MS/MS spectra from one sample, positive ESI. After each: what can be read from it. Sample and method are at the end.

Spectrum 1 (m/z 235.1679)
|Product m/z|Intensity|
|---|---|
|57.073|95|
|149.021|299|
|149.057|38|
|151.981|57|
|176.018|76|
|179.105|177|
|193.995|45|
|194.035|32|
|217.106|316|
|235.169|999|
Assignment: Ion formula C15H23O2+; adduct and structure open. This scan alone may not settle the call. Retention 0.1 min.

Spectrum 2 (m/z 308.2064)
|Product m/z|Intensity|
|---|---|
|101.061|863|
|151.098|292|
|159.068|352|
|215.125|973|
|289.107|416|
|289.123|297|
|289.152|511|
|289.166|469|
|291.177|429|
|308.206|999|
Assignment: By mass alone: 101.061 C5H9O2+. No formula scored well. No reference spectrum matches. Retention 0.1 min.

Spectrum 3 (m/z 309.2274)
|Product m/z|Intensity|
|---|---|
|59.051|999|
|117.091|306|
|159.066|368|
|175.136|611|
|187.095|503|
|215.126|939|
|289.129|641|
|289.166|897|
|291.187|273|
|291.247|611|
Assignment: Ion formula probably C15H33O6+. Another ion of the same compound would help confirm this. Much of the strong signal is not assigned to this ion. Retention 0.1 min.

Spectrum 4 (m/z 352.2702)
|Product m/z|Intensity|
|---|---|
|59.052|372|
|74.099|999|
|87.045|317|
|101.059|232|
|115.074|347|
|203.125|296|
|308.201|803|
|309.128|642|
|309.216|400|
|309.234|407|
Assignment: By mass alone: 87.045 C4H7O2+. No formula scored well. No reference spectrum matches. Retention 0.1 min.

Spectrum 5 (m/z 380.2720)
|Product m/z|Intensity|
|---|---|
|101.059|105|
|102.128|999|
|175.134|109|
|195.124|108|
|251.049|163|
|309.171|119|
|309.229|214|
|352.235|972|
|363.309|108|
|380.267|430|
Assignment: By mass alone: 102.128 C6H16N+. Formula candidates: C24H34N3O+, score 0.29. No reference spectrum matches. Retention 0.1 min.

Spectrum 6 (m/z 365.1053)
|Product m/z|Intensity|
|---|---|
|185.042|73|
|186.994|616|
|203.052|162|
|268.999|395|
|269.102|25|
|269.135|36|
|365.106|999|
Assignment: Mass differences fit C6H10O5 to 203.052, C6H12O6 to 185.042. No formula scored well. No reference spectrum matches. Retention 0.4 min.

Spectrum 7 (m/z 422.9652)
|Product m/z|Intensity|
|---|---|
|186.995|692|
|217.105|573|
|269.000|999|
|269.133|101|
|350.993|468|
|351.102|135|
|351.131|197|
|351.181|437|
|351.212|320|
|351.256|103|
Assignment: Ion formula probably C16H10Cl2NaO8+. Retention 0.5 min.

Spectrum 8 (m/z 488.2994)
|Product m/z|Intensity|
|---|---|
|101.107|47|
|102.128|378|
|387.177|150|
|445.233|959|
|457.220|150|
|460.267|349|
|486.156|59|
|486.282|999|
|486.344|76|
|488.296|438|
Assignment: Mass differences fit C2H4 to 460.267. By mass alone: 102.128 C6H16N+. No formula scored well. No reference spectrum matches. Retention 0.5 min.

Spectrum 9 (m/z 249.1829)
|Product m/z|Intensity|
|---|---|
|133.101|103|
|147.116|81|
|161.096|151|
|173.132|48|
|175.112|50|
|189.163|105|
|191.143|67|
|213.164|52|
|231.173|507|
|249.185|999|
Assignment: C16H25O2+; most likely C16H24O2 as [M+H]+. No structure assigned. Retention 0.6 min.
Peak assignments: 133.101 C10H13+; 147.116 C11H15+; 161.096 C11H13O+; 173.132 C13H17+; 175.112 C12H15O+; 189.163 C14H21+; 191.143 C13H19O+; 213.164 C16H21+; 231.173 C16H23O+; 249.185 C16H25O2+ (precursor)

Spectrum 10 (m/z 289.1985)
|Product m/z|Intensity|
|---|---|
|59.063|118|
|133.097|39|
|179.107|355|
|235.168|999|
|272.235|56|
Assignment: Mass differences fit 3 H2O to 235.168. No formula scored well. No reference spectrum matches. Retention 0.9 min.

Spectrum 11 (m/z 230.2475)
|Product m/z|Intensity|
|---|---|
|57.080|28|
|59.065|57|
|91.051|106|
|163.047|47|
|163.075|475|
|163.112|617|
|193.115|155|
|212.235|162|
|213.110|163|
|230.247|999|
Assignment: Ion formula probably C14H32NO+. Retention 0.9 min.

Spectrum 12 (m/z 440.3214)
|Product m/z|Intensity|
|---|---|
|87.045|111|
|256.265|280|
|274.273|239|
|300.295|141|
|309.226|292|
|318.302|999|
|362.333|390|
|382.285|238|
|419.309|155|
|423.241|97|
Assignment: By mass alone: 87.045 C4H7O2+. No formula scored well. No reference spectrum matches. Retention 1.0 min.

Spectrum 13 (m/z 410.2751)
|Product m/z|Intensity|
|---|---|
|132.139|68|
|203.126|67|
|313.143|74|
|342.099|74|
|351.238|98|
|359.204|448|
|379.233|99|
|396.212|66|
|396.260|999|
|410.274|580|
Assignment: By mass alone: 132.139 C7H18NO+. Formula candidates: C19H40NO8+, score 0.45. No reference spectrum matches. Retention 1.1 min.

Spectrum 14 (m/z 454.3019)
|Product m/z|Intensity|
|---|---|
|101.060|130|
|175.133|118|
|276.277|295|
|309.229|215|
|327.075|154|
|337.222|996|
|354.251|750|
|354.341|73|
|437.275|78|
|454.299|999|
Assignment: No formula scored well. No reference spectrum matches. Retention 1.1 min.

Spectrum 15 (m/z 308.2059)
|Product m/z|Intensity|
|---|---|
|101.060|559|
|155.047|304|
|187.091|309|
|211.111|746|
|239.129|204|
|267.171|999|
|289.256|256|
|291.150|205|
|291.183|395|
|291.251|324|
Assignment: No formula scored well. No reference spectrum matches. Retention 1.1 min.

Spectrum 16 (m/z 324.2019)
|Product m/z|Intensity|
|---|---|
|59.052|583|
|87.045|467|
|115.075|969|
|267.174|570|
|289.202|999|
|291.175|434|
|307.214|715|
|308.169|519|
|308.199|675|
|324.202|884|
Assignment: By mass alone: 87.045 C4H7O2+. No formula scored well. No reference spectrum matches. Retention 1.1 min.

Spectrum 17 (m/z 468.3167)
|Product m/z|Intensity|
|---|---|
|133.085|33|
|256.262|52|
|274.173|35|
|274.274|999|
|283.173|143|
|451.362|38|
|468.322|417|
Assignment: Formula candidates: C26H46NO4S+, score 0.11. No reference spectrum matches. Retention 1.2 min.

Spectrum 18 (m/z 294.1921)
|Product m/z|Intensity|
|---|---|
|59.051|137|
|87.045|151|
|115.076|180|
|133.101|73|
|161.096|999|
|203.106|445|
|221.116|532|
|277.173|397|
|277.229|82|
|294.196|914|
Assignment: By mass alone: 133.101 C10H13+, 115.076 C6H11O2+, 87.045 C4H7O2+. Formula candidates: C13H28NO6+, score 0.16. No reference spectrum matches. Retention 1.2 min.

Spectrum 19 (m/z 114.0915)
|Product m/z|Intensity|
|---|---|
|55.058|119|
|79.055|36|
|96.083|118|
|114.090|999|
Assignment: Ion formula C6H12NO+; adduct and structure open. Retention 1.3 min.

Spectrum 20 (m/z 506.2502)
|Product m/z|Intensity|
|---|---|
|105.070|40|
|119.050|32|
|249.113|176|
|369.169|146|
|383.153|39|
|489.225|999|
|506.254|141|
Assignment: Ion formula probably C30H36NO6+. Retention 1.5 min.
Peak assignments: 105.070 C8H9+; 249.113 C14H17O4+; 369.169 C22H25O5+; 489.225 C30H33O6+; 506.254 C30H36NO6+ (precursor)

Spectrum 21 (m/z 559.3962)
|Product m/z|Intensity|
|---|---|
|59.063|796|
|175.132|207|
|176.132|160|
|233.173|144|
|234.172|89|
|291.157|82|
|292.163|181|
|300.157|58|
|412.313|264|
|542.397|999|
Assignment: Ion formula C29H55N2O8+; adduct and structure open. Another ion of the same compound would help confirm this. Retention 1.6 min.

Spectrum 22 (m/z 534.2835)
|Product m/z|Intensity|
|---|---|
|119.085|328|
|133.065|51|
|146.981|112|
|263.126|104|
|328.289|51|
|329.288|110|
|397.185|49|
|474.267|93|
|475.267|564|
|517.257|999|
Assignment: Mass differences fit NH3 to 517.257. By mass alone: 119.085 C9H11+. Formula candidates: C28H44N3O3S2+, score 0.20. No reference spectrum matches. Retention 1.8 min.

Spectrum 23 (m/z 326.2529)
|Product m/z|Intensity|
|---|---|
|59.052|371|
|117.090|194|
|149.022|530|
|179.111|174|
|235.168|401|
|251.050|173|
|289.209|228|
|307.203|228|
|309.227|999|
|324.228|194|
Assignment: Ion formula probably C15H36NO6+. This scan alone may not settle the call. Much of the strong signal is not assigned to this ion. Retention 2.0 min.

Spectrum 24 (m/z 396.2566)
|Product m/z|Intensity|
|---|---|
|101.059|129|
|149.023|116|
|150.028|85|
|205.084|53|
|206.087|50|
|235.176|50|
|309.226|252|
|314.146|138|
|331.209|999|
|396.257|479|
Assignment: Formula candidates: C18H38NO8+, score 0.09. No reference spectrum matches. Retention 2.1 min.

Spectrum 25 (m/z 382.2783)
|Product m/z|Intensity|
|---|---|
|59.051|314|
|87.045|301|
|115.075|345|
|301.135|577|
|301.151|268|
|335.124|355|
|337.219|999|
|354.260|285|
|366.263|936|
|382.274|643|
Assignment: Mass differences fit C2H7N to 337.219. By mass alone: 87.045 C4H7O2+. No formula scored well. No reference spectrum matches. Retention 2.1 min.

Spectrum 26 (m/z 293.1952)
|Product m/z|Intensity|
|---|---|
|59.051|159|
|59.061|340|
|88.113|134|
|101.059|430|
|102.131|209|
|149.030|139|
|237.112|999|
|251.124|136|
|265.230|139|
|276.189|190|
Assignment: By mass alone: 88.113 C5H14N+, 59.061 C2H7N2+. No formula scored well. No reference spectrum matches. Retention 2.2 min.

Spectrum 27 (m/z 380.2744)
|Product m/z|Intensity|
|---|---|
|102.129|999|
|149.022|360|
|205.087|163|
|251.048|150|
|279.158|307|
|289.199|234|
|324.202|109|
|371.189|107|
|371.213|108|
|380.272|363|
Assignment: By mass alone: 102.129 C6H16N+. No formula scored well. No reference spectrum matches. Retention 2.2 min.

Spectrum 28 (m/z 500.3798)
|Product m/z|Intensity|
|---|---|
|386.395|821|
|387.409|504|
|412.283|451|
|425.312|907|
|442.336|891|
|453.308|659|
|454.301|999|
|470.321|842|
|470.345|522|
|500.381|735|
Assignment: Ion formula probably C24H54NO9+. This spectrum alone may not be enough to confirm it. Retention 2.3 min.

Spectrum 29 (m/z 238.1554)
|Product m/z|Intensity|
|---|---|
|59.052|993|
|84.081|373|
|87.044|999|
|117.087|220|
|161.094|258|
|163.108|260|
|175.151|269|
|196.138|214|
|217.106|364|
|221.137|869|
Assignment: By mass alone: 87.044 C4H7O2+, 84.081 C5H10N+. Possible markers: 84.081 (lysine or pipecolate immonium). No formula scored well. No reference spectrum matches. Retention 2.4 min.

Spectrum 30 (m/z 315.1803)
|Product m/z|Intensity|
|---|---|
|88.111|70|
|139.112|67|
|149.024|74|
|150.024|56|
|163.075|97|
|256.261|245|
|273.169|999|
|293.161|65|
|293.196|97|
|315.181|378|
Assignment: Mass differences fit C2H2O to 273.169. By mass alone: 88.111 C5H14N+. Formula candidates: C16H27O6+, score 0.18. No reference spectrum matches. Retention 2.5 min.

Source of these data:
Organism: Mus musculus
Run type: standard
Material: lipid standards
Method: QTOF positive mode
Study: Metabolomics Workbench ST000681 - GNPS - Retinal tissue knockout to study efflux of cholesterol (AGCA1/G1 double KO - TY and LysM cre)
